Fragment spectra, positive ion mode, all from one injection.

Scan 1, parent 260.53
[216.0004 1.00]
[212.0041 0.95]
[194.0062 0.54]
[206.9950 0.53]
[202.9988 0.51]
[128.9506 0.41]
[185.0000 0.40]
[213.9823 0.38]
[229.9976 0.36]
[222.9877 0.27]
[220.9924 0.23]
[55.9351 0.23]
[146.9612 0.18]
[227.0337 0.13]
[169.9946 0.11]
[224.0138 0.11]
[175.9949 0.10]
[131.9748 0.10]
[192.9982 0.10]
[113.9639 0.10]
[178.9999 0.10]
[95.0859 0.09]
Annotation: Formula: undetermined. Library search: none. tR 4.1 min.

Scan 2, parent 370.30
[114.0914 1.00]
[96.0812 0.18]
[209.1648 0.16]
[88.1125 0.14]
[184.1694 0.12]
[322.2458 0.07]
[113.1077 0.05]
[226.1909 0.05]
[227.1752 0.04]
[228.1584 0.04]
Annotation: Fragments with one fitting formula: 114.0914 C6H12NO+, 113.1077 C6H13N2+, 96.0812 C6H10N+, 88.1125 C5H14N+. Formula: undetermined. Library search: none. tR 2.9 min.

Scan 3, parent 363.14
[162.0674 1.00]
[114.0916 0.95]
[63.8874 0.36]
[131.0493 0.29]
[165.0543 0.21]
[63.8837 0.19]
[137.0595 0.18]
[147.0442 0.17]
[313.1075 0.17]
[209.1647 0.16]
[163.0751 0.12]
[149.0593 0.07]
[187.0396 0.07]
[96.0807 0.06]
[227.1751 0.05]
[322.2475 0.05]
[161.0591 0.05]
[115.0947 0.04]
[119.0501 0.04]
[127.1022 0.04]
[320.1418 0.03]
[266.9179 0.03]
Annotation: Fragments with one fitting formula: 114.0916 C6H12NO+, 96.0807 C6H10N+. Formula: undetermined. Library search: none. tR 2.0 min.

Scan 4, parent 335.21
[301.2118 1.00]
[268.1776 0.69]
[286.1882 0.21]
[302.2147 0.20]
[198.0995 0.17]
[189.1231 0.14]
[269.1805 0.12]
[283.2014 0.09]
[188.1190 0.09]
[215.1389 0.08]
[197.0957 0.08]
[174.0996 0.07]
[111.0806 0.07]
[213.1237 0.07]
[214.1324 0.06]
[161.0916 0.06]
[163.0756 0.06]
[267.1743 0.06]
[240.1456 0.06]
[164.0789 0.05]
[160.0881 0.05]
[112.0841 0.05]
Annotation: Fragments with one fitting formula: 161.0916 C6H13N2O3+, 111.0806 C7H11O+. Formula: undetermined. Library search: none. tR 3.9 min.

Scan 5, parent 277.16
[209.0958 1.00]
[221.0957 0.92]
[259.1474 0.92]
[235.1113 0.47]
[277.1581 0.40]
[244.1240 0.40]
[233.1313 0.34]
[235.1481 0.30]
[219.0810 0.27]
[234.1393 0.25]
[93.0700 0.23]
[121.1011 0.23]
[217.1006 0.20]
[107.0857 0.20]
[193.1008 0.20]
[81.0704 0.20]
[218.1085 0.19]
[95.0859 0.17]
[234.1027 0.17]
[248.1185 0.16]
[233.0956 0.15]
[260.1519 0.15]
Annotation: Fragments with one fitting formula: 107.0857 C8H11+, 95.0859 C7H11+, 93.0700 C7H9+, 81.0704 C6H9+. Formula: undetermined. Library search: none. tR 3.8 min.

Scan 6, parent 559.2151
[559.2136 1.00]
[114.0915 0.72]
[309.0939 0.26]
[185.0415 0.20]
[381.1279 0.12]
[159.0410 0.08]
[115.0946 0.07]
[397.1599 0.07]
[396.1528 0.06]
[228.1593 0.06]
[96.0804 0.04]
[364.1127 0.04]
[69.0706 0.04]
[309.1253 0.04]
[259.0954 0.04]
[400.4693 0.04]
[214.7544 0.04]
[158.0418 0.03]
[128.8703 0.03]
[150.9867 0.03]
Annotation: Fragments with one fitting formula: 114.0915 C6H12NO+, 96.0804 C6H10N+. Formula: undetermined. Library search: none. tR 2.7 min.

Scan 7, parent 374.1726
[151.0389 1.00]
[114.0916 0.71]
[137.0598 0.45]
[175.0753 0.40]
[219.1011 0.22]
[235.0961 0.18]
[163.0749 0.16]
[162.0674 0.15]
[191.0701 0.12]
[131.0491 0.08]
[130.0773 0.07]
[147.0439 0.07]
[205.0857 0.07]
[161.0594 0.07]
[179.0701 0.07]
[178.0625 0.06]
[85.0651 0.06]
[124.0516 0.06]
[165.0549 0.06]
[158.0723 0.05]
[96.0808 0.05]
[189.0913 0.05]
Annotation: Fragments with one fitting formula: 114.0916 C6H12NO+, 96.0808 C6H10N+, 85.0651 C5H9O+. Formula: undetermined. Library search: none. tR 2.7 min.

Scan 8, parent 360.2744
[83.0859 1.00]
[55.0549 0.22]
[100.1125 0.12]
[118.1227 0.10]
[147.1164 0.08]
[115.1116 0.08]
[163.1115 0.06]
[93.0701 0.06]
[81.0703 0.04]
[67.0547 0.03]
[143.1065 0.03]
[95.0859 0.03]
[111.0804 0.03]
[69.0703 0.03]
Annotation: Fragments with one fitting formula: 147.1164 C11H15+, 118.1227 C6H16NO+, 115.1116 C7H15O+, 100.1125 C6H14N+, 93.0701 C7H9+, 83.0859 C6H11+, 55.0549 C4H7+. Formula: undetermined. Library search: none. tR 3.7 min.

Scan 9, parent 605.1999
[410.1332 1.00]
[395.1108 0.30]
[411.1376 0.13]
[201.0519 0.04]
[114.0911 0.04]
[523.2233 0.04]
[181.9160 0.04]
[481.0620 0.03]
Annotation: Formula: undetermined. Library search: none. tR 3.4 min.

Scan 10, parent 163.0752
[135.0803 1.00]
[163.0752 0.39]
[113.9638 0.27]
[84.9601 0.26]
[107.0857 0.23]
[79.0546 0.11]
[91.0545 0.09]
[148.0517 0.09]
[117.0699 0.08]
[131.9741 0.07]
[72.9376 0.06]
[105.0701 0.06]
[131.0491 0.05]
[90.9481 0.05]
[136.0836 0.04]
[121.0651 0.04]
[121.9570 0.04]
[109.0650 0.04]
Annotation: Fragments with one fitting formula: 135.0803 C9H11O+, 117.0699 C9H9+, 107.0857 C8H11+, 105.0701 C8H9+, 91.0545 C7H7+, 79.0546 C6H7+. Formula: undetermined. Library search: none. tR 3.6 min.

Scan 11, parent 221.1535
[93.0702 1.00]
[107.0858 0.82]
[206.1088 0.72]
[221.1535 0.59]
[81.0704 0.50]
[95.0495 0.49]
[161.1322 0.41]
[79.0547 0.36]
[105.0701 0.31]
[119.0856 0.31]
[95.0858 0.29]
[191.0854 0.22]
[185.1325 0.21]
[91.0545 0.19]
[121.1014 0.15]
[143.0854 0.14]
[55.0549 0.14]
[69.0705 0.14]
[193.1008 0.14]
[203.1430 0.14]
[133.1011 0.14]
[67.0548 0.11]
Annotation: Fragments with one fitting formula: 161.1322 C12H17+, 119.0856 C9H11+, 107.0858 C8H11+, 105.0701 C8H9+, 95.0858 C7H11+, 95.0495 C6H7O+, 93.0702 C7H9+, 91.0545 C7H7+, 81.0704 C6H9+, 79.0547 C6H7+, 69.0705 C5H9+, 67.0548 C5H7+, 55.0549 C4H7+. Commonly read as 91.0545 (benzyl or tropylium), though other structures fit. Formula: undetermined. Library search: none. tR 4.2 min.

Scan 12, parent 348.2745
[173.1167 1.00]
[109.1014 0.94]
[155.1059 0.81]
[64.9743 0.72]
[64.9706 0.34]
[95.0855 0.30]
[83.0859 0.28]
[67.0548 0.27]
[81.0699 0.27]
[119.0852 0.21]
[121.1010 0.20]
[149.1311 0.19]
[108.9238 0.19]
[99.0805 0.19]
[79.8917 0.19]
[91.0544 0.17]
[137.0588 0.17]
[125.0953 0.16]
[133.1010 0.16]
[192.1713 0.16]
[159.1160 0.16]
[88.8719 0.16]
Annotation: Fragments with one fitting formula: 119.0852 C9H11+, 109.1014 C8H13+, 99.0805 C6H11O+, 95.0855 C7H11+, 91.0544 C7H7+, 83.0859 C6H11+, 81.0699 C6H9+, 67.0548 C5H7+. Commonly read as 91.0544 (benzyl or tropylium), though other structures fit. Formula: undetermined. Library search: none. tR 3.6 min.

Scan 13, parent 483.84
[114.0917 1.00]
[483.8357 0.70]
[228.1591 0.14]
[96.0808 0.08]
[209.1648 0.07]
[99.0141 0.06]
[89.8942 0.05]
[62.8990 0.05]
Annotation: Fragments with one fitting formula: 114.0917 C6H12NO+, 96.0808 C6H10N+. Formula: undetermined. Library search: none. tR 2.1 min.

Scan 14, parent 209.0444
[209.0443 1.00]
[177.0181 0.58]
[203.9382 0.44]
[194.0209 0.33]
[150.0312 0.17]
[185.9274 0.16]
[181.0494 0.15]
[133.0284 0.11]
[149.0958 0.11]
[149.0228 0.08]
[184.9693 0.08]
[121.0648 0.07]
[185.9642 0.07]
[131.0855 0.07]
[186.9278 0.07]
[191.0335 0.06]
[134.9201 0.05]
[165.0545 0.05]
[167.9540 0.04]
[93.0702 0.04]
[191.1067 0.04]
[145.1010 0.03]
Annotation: Fragments with one fitting formula: 121.0648 C8H9O+. Formula: undetermined. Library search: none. tR 1.8 min.

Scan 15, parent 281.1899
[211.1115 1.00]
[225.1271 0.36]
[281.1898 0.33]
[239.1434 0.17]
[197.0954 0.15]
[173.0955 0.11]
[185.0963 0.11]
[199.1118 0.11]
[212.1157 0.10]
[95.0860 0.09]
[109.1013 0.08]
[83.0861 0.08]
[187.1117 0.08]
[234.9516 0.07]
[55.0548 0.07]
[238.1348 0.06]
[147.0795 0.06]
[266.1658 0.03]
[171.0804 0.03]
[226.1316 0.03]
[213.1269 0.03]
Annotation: Fragments with one fitting formula: 109.1013 C8H13+, 95.0860 C7H11+, 83.0861 C6H11+, 55.0548 C4H7+. Formula: undetermined. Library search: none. tR 3.5 min.

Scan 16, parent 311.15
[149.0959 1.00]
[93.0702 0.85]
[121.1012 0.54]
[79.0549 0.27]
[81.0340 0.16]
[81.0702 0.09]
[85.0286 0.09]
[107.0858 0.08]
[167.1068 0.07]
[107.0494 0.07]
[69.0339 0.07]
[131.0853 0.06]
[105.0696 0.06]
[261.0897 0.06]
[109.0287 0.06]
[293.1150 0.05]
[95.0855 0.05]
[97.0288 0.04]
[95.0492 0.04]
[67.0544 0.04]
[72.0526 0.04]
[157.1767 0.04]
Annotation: Fragments with one fitting formula: 131.0853 C10H11+, 109.0287 C6H5O2+, 107.0858 C8H11+, 107.0494 C7H7O+, 105.0696 C8H9+, 93.0702 C7H9+, 85.0286 C4H5O2+, 81.0702 C6H9+, 81.0340 C5H5O+, 79.0549 C6H7+, 69.0339 C4H5O+. Formula: undetermined. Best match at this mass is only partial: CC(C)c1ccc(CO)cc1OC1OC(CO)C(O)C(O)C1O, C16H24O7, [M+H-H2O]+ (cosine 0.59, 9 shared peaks). tR 2.9 min.

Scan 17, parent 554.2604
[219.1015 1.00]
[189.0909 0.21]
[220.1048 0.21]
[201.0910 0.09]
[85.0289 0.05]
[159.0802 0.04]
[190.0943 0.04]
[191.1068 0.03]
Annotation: Formula: undetermined. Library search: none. tR 2.7 min.

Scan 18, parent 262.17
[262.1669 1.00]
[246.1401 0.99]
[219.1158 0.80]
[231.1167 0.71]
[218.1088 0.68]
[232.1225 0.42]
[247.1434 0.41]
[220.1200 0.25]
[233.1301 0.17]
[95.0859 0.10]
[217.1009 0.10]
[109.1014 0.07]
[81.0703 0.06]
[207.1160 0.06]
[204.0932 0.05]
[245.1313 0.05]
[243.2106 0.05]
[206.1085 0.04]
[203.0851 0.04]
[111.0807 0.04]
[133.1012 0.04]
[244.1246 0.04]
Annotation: Fragments with one fitting formula: 109.1014 C8H13+, 95.0859 C7H11+, 81.0703 C6H9+. Formula: undetermined. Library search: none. tR 4.2 min.

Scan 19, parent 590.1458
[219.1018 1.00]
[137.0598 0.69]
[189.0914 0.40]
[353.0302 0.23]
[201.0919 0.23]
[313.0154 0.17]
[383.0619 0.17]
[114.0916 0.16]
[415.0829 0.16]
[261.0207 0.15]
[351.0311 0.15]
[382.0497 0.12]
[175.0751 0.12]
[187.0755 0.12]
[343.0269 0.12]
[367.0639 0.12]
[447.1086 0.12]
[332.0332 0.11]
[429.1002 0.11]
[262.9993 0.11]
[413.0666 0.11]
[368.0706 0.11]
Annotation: Fragments with one fitting formula: 114.0916 C6H12NO+. Formula: undetermined. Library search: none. tR 2.7 min.

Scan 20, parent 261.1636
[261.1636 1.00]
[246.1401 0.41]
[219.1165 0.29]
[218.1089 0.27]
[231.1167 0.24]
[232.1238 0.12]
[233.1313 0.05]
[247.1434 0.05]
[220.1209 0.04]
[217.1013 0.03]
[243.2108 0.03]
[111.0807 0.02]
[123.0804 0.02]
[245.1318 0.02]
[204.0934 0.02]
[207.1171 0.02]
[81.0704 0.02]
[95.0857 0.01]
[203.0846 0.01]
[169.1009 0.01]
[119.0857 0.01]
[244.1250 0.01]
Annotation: Fragments with one fitting formula: 111.0807 C7H11O+. Formula: undetermined. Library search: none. tR 4.2 min.

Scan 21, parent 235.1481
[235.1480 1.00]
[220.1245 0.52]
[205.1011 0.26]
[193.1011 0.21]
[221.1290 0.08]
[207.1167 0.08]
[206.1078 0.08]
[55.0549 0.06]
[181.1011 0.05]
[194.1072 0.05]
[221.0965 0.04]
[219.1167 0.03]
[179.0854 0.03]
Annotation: Fragments with one fitting formula: 55.0549 C4H7+. Formula: undetermined. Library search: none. tR 4.2 min.

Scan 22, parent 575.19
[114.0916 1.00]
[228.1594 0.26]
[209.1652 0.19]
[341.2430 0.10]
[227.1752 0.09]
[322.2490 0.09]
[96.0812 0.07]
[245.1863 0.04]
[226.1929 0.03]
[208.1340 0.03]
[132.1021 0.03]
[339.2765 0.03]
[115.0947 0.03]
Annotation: Fragments with one fitting formula: 114.0916 C6H12NO+, 96.0812 C6H10N+. Formula: undetermined. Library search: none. tR 2.7 min.

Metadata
Sample origin: Euphorbiaceae
Acquired on: Q-Exactive Plus
Preparation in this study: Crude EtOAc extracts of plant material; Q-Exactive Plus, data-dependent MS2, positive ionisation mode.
Setting: New Caledonia
Material: plant crude extract
Extract: ethyl acetate
Method: Q-Exactive Plus, ddMS2, positive mode
Dataset: New Caledonian Euphorbiaceae part1
MassIVE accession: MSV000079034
